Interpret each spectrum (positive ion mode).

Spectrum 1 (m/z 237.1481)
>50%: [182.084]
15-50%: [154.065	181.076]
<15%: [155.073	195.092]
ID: Reads as calcium adduct ion (CaC8H25N2O3+). It comes off at 649 s.

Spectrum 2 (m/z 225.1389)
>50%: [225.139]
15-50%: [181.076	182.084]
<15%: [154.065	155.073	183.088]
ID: Tentatively 1-butyl-9H-pyrido[3,4-b]indole, CCCCc1nccc2c1[nH]c1ccccc12 or a related isomer (C15H16N2, [M+H]+). It comes off at 601 s.
Candidates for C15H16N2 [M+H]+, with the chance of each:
0.30 1-(2-methylpropyl)-9H-pyrido[3,4-b]indole, CC(C)Cc1nccc2c1[nH]c1ccccc12
0.16 1-butyl-9H-pyrido[3,4-b]indole, CCCCc1nccc2c1[nH]c1ccccc12
0.04 Marinoquinoline B, CC(C)Cc1nc2ccccc2c2cc[nH]c12
0.50 not listed
Assigned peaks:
m/z 154.065 C11H8N+ loss of C4H9N
m/z 155.073 C11H9N+•
m/z 181.076 C12H9N2+ loss of C3H8
m/z 182.084 C12H10N2+•
m/z 225.139 C15H17N2+ precursor

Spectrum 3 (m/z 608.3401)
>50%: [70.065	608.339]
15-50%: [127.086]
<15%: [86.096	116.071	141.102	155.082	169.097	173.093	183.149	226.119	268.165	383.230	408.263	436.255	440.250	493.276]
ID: Ion formula probably C28H46N7O8+. This ion alone may not settle the call. It comes off at 463 s.
Assigned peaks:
m/z 70.065 C4H8N+
m/z 86.096 C5H12N+
m/z 116.071 C5H10NO2+
m/z 127.086 C6H11N2O+
m/z 141.102 C7H13N2O+
m/z 155.082 C7H11N2O2+
m/z 169.097 C8H13N2O2+
m/z 173.093 C7H13N2O3+
m/z 183.149 C10H19N2O+
m/z 226.119 C10H16N3O3+
m/z 268.165 C13H22N3O3+
m/z 383.230 C18H31N4O5+
m/z 493.276 C23H37N6O6+ loss of C5H9NO2
m/z 608.339 C28H46N7O8+ precursor

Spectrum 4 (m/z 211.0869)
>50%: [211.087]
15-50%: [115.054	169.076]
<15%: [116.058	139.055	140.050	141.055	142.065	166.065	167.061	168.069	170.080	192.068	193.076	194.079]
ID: Tentatively 1-acetyl beta carboline, CC(=O)c1nccc2c1[nH]c1ccccc12 or a related isomer (C13H10N2O, [M+H]+). It comes off at 722 s.
Candidates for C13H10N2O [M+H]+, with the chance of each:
0.48 1-acetyl beta carboline, CC(=O)c1nccc2c1[nH]c1ccccc12
0.06 1-(1H-perimidin-2-yl)ethanone, CC(=O)C1=Nc2cccc3cccc(c23)N1
0.03 1-(9H-pyrido[3,4-b]indol-4-yl)ethanone, CC(=O)c1cncc2[nH]c3ccccc3c12
0.43 not listed
Assigned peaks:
m/z 115.054 C9H7+ loss of C4H4N2O
m/z 139.055 C11H7+ loss of C2H4N2O
m/z 140.050 C10H6N+ loss of C3H5NO
m/z 142.065 C10H8N+ loss of C3H3NO
m/z 166.065 C12H8N+ loss of CH3NO
m/z 167.061 C11H7N2+ loss of C2H4O
m/z 168.069 C11H8N2+•
m/z 169.076 C11H9N2+ loss of C2H2O
m/z 192.068 C13H8N2+•
m/z 193.076 C13H9N2+ loss of H2O
m/z 211.087 C13H11N2O+ precursor

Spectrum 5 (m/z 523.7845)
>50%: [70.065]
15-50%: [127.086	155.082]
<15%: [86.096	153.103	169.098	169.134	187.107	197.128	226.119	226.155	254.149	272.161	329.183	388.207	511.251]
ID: Low-mass fragments fit 86.096 C5H12N+, 70.065 C4H8N+. No formula scored well. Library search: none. It comes off at 500 s.

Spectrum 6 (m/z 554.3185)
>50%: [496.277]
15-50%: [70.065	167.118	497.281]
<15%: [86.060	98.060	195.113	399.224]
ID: Low-mass fragments fit 86.060 C4H8NO+, 70.065 C4H8N+. No formula scored well. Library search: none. It comes off at 467 s.

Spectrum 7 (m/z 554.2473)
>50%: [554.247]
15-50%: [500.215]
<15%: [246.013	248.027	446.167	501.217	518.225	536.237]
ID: Neutral losses: H2O to 536.237, 2 H2O to 518.225, 3 H2O to 500.215. No formula scored well. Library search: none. It comes off at 680 s.

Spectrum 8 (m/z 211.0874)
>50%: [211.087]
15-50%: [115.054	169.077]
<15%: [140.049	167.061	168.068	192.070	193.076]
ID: Tentatively 1-acetyl beta carboline, CC(=O)c1nccc2c1[nH]c1ccccc12 or a related isomer (C13H10N2O, [M+H]+). It comes off at 720 s.
Candidates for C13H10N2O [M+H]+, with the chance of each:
0.48 1-acetyl beta carboline, CC(=O)c1nccc2c1[nH]c1ccccc12
0.06 1-(1H-perimidin-2-yl)ethanone, CC(=O)C1=Nc2cccc3cccc(c23)N1
0.03 1-(9H-pyrido[3,4-b]indol-4-yl)ethanone, CC(=O)c1cncc2[nH]c3ccccc3c12
0.43 not listed
Assigned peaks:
m/z 115.054 C9H7+ loss of C4H4N2O
m/z 140.049 C10H6N+ loss of C3H5NO
m/z 167.061 C11H7N2+ loss of C2H4O
m/z 168.068 C11H8N2+•
m/z 169.077 C11H9N2+ loss of C2H2O
m/z 193.076 C13H9N2+ loss of H2O
m/z 211.087 C13H11N2O+ precursor

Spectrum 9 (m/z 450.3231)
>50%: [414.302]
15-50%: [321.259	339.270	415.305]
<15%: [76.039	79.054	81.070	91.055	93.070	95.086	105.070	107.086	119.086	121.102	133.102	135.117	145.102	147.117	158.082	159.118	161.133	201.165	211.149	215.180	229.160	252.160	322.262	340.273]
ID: Likely Glycoursodeoxycholic acid, CC(CCC(=O)NCC(=O)O)C1CCC2C3C(O)CC4CC(O)CCC4(C)C3CCC12C (C26H43NO5, [M+H]+). This scan alone may not settle the call. It comes off at 807 s.
Candidates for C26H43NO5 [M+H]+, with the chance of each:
0.78 Glycoursodeoxycholic acid, CC(CCC(=O)NCC(=O)O)C1CCC2C3C(O)CC4CC(O)CCC4(C)C3CCC12C
0.03 glycodeoxycholic acid, CC(CCC(=O)NCC(=O)O)C1CCC2C3CCC4CC(O)CCC4(C)C3CC(O)C12C
0.19 not listed
Assigned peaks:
m/z 76.039 C2H6NO2+
m/z 79.054 C6H7+
m/z 81.070 C6H9+
m/z 91.055 C7H7+
m/z 93.070 C7H9+
m/z 95.086 C7H11+
m/z 105.070 C8H9+
m/z 107.086 C8H11+
m/z 119.086 C9H11+
m/z 121.102 C9H13+
m/z 133.102 C10H13+
m/z 135.117 C10H15+
m/z 145.102 C11H13+
m/z 147.117 C11H15+
m/z 158.082 C7H12NO3+ (*C(C)CCC(=O)NCC(=O)O)
m/z 159.118 C12H15+
m/z 161.133 C12H17+
m/z 201.165 C15H21+
m/z 211.149 C16H19+
m/z 215.180 C16H23+
m/z 229.160 C16H21O+
m/z 252.160 C14H22NO3+ loss of C12H22O2
m/z 321.259 C24H33+ loss of C2H11NO5
m/z 339.270 C24H35O+ loss of C2H9NO4
m/z 414.302 C26H40NO3+ loss of 2 H2O

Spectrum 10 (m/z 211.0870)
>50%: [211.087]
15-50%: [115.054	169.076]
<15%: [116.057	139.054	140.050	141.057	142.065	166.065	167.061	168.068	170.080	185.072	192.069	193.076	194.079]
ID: Tentatively 1-acetyl beta carboline, CC(=O)c1nccc2c1[nH]c1ccccc12 or a related isomer (C13H10N2O, [M+H]+). It comes off at 723 s.
Candidates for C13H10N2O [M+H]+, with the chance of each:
0.48 1-acetyl beta carboline, CC(=O)c1nccc2c1[nH]c1ccccc12
0.06 1-(1H-perimidin-2-yl)ethanone, CC(=O)C1=Nc2cccc3cccc(c23)N1
0.03 1-(9H-pyrido[3,4-b]indol-4-yl)ethanone, CC(=O)c1cncc2[nH]c3ccccc3c12
0.43 not listed
Assigned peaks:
m/z 115.054 C9H7+ loss of C4H4N2O
m/z 139.054 C11H7+ loss of C2H4N2O
m/z 140.050 C10H6N+ loss of C3H5NO
m/z 142.065 C10H8N+ loss of C3H3NO
m/z 166.065 C12H8N+ loss of CH3NO
m/z 167.061 C11H7N2+ loss of C2H4O
m/z 168.068 C11H8N2+•
m/z 169.076 C11H9N2+ loss of C2H2O
m/z 185.072 C11H9N2O+ loss of C2H2
m/z 192.069 C13H8N2+•
m/z 193.076 C13H9N2+ loss of H2O
m/z 211.087 C13H11N2O+ precursor

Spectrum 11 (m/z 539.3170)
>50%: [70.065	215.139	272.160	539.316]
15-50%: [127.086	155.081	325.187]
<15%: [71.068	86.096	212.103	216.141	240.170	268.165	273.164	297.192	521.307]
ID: Tentatively CCC(C)C(NC(=O)C1CCCN1C(=O)CN)C(=O)NCC(=O)N1CCCC1C(=O)NC(C(=O)O)C(C)C or a related isomer (C25H42N6O7, [M+H]+). Class: Polypeptides. It comes off at 473 s.
Candidates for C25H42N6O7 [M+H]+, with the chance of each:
0.33 CCC(C)C(NC(=O)C1CCCN1C(=O)CN)C(=O)NCC(=O)N1CCCC1C(=O)NC(C(=O)O)C(C)C
0.05 CC(C)CC(NC(=O)C1CCCN1C(=O)CN)C(=O)NCC(=O)N1CCCC1C(=O)NC(C(=O)O)C(C)C (in silico)
0.62 not listed
Assigned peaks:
m/z 70.065 C4H8N+
m/z 86.096 C5H12N+
m/z 127.086 C6H11N2O+
m/z 155.081 C7H11N2O2+
m/z 212.103 C9H14N3O3+
m/z 215.139 C10H19N2O3+
m/z 325.187 C15H25N4O4+
m/z 521.307 C25H41N6O6+ loss of H2O
m/z 539.316 C25H43N6O7+ precursor

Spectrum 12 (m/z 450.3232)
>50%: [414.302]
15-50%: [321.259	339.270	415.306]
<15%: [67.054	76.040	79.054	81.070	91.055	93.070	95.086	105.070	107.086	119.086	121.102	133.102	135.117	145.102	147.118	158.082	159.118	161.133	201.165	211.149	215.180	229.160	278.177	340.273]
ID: The ion is C26H44NO5+. This scan alone may not settle the call. It comes off at 805 s.
Assigned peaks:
m/z 67.054 C5H7+
m/z 76.040 C2H6NO2+
m/z 79.054 C6H7+
m/z 81.070 C6H9+
m/z 91.055 C7H7+
m/z 93.070 C7H9+
m/z 95.086 C7H11+
m/z 105.070 C8H9+
m/z 107.086 C8H11+
m/z 119.086 C9H11+
m/z 121.102 C9H13+
m/z 133.102 C10H13+
m/z 135.117 C10H15+
m/z 145.102 C11H13+
m/z 147.118 C11H15+
m/z 158.082 C7H12NO3+
m/z 159.118 C12H15+
m/z 161.133 C12H17+
m/z 201.165 C15H21+
m/z 211.149 C16H19+
m/z 215.180 C16H23+
m/z 229.160 C16H21O+
m/z 278.177 C16H24NO3+ loss of C10H20O2
m/z 321.259 C24H33+ loss of C2H11NO5
m/z 339.270 C24H35O+ loss of C2H9NO4
m/z 414.302 C26H40NO3+ loss of 2 H2O

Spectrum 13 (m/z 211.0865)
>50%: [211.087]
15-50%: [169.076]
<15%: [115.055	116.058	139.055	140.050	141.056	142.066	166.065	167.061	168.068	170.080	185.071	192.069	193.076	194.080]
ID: Tentatively 1-acetyl beta carboline, CC(=O)c1nccc2c1[nH]c1ccccc12 or a related isomer (C13H10N2O, [M+H]+). It comes off at 726 s.
Candidates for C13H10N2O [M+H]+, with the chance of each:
0.48 1-acetyl beta carboline, CC(=O)c1nccc2c1[nH]c1ccccc12
0.06 1-(1H-perimidin-2-yl)ethanone, CC(=O)C1=Nc2cccc3cccc(c23)N1
0.03 1-(9H-pyrido[3,4-b]indol-4-yl)ethanone, CC(=O)c1cncc2[nH]c3ccccc3c12
0.43 not listed
Assigned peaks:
m/z 115.055 C9H7+ loss of C4H4N2O
m/z 139.055 C11H7+ loss of C2H4N2O
m/z 140.050 C10H6N+ loss of C3H5NO
m/z 142.066 C10H8N+ loss of C3H3NO
m/z 166.065 C12H8N+ loss of CH3NO
m/z 167.061 C11H7N2+ loss of C2H4O
m/z 168.068 C11H8N2+•
m/z 169.076 C11H9N2+ loss of C2H2O
m/z 185.071 C11H9N2O+ loss of C2H2
m/z 192.069 C13H8N2+•
m/z 193.076 C13H9N2+ loss of H2O
m/z 211.087 C13H11N2O+ precursor

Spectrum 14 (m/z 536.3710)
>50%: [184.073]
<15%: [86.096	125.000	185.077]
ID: Tentatively the lipid LPC 19:1 (C27H54NO7P, [M+H]+). It comes off at 1045 s.
Assigned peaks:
m/z 86.096 C5H12N+
m/z 125.000 C2H6O4P+
m/z 184.073 C5H15NO4P+

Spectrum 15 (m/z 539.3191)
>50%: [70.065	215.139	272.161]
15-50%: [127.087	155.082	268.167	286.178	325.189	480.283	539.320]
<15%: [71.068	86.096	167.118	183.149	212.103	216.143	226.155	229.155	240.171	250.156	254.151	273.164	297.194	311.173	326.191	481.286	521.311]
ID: Tentatively CCC(C)C(NC(=O)C1CCCN1C(=O)CN)C(=O)NCC(=O)N1CCCC1C(=O)NC(C(=O)O)C(C)C or a related isomer (C25H42N6O7, [M+H]+). Class: Polypeptides. It comes off at 477 s.
Candidates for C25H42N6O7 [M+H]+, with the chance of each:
0.33 CCC(C)C(NC(=O)C1CCCN1C(=O)CN)C(=O)NCC(=O)N1CCCC1C(=O)NC(C(=O)O)C(C)C
0.05 CC(C)CC(NC(=O)C1CCCN1C(=O)CN)C(=O)NCC(=O)N1CCCC1C(=O)NC(C(=O)O)C(C)C (in silico)
0.62 not listed
Assigned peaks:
m/z 70.065 C4H8N+
m/z 86.096 C5H12N+
m/z 127.087 C6H11N2O+
m/z 155.082 C7H11N2O2+
m/z 167.118 C9H15N2O+
m/z 183.149 C10H19N2O+
m/z 212.103 C9H14N3O3+
m/z 215.139 C10H19N2O3+
m/z 226.155 C11H20N3O2+
m/z 229.155 C11H21N2O3+
m/z 240.171 C12H22N3O2+
m/z 250.156 C13H20N3O2+
m/z 254.151 C12H20N3O3+
m/z 268.167 C13H22N3O3+
m/z 272.161 C12H22N3O4+
m/z 286.178 C13H24N3O4+
m/z 311.173 C14H23N4O4+
m/z 325.189 C15H25N4O4+
m/z 480.283 C23H38N5O6+ loss of C2H5NO
m/z 521.311 C25H41N6O6+ loss of H2O
m/z 539.320 C25H43N6O7+ precursor

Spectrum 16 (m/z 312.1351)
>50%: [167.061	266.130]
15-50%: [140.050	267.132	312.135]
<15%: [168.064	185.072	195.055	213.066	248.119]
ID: [M+H]+ of C17H17N3O3; best candidate, uncertain: CC(C)C(NC(=O)c1cc2c(cn1)[nH]c1ccccc12)C(=O)O. It comes off at 804 s.
Candidates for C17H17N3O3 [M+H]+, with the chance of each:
0.52 CC(C)C(NC(=O)c1cc2c(cn1)[nH]c1ccccc12)C(=O)O
0.48 not listed
Assigned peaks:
m/z 140.050 C10H6N+ loss of C7H12N2O3
m/z 167.061 C11H7N2+ loss of C6H11NO3
m/z 185.072 C11H9N2O+ loss of C6H9NO2
m/z 195.055 C12H7N2O+ loss of C5H11NO2
m/z 213.066 C12H9N2O2+ loss of C5H9NO
m/z 248.119 C16H14N3+ loss of CH2O2 + H2O
m/z 266.130 C16H16N3O+ loss of CH2O2
m/z 312.135 C17H18N3O3+ precursor

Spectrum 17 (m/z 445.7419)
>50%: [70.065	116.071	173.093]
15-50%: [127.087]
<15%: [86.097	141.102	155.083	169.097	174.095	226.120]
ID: Low-mass fragments fit 127.087 C6H11N2O+, 116.071 C5H10NO2+, 86.097 C5H12N+, 70.065 C4H8N+. No formula scored well. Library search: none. It comes off at 481 s.

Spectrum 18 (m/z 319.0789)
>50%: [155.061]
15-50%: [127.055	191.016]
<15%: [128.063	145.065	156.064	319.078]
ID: Ion formula probably C20H15O2S+. Much of the strong signal is not assigned to this ion. It comes off at 944 s.

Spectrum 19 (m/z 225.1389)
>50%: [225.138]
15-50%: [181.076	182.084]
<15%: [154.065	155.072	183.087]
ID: Tentatively 1-butyl-9H-pyrido[3,4-b]indole, CCCCc1nccc2c1[nH]c1ccccc12 or a related isomer (C15H16N2, [M+H]+). It comes off at 591 s.
Candidates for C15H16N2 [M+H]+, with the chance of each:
0.30 1-(2-methylpropyl)-9H-pyrido[3,4-b]indole, CC(C)Cc1nccc2c1[nH]c1ccccc12
0.16 1-butyl-9H-pyrido[3,4-b]indole, CCCCc1nccc2c1[nH]c1ccccc12
0.04 Marinoquinoline B, CC(C)Cc1nc2ccccc2c2cc[nH]c12
0.50 not listed
Assigned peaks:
m/z 154.065 C11H8N+ loss of C4H9N
m/z 155.072 C11H9N+•
m/z 181.076 C12H9N2+ loss of C3H8
m/z 182.084 C12H10N2+•
m/z 225.138 C15H17N2+ precursor

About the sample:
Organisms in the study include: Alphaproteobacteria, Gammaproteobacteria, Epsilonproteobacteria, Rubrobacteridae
MS platform: maXis
Study design: Sixty difficult-to-grow marine and terrestrial bacterial strains from four phyla were cultivated and their intracellular metabolomes profiled by LC-MS/MS. The aim was to compare metabolic potential across strains and phyla and pre-select promising producers of novel natural products. The design has one extract per strain and no treatment groups.
Preparation in this study: Cultures (100 mL, mostly ASW/HD 1:10) grown 3-5 days; biomass extracted with acetone, reconstituted in acetonitrile; UPLC C18 column, positive ESI, Bruker maXis HD QToF, data-dependent MS/MS.
Method: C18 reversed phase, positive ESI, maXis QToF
Material: bacterial cells
Extract: acetone extract of biomass
Dataset: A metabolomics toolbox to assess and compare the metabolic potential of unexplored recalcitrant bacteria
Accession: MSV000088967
